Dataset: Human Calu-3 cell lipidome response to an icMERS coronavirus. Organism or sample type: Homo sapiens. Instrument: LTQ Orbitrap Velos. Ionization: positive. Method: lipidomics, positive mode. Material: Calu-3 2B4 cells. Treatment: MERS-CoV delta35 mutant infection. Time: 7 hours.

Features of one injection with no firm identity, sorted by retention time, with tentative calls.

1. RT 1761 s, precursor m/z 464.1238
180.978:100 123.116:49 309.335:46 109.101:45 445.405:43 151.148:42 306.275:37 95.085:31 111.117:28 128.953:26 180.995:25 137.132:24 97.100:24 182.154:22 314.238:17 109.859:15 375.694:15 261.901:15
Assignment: Small ions: 151.148 C11H19+, 137.132 C10H17+, 123.116 C9H15+, 111.117 C8H15+, 109.101 C8H13+, 95.085 C7H11+. No formula scored well. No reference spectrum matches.

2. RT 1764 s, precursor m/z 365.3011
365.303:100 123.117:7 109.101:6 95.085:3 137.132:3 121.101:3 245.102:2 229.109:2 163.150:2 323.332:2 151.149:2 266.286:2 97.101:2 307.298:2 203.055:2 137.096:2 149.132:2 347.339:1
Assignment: Tentative composition C21H42NaO3+. This ion alone may not settle the call. Confidence 0.80.
Fragment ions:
  95.085 C7H11+
  97.101 C7H13+
  109.101 C8H13+
  121.101 C9H13+
  123.117 C9H15+
  137.096 C9H13O+
  137.132 C10H17+
  149.132 C11H17+
  151.149 C11H19+
  365.303 precursor

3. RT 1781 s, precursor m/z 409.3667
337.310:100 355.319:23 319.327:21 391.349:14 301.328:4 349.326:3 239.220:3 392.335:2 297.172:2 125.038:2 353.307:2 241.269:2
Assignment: Composition C26H49O3+; not identified further. A better scan would help confirm this. Confidence 0.91.
Fragment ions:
  337.310 C22H41O2+
  355.319 C22H43O3+

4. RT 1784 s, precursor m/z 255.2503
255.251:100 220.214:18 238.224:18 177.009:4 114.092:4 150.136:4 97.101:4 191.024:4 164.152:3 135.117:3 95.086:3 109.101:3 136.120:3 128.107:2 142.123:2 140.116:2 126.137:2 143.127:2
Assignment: Tentative composition C16H32NO+. The selected precursor is its M+1 isotope peak.

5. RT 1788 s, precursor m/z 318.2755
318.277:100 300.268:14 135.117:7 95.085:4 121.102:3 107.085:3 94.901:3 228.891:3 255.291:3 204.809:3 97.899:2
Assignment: Composition C19H37NNaO+; not identified further. This ion alone may not settle the call.

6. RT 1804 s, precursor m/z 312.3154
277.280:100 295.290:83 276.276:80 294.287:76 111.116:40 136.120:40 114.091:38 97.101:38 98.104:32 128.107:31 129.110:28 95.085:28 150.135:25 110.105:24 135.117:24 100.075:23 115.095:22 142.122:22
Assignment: Losses from the precursor: NH3 to 295.290, H2O + NH3 to 277.280. Small ions: 111.116 C8H15+, 100.075 C5H10NO+, 97.101 C7H13+, 95.085 C7H11+. No formula scored well. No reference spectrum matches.

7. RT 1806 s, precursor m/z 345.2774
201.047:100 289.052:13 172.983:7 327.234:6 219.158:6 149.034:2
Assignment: Composition C23H37O2+; not identified further. A better scan would help confirm this. Much of the strong signal is not assigned to this ion.

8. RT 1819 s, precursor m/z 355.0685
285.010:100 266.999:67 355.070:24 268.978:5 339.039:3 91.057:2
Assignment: Reads as siloxane background ion. Confidence 0.95.
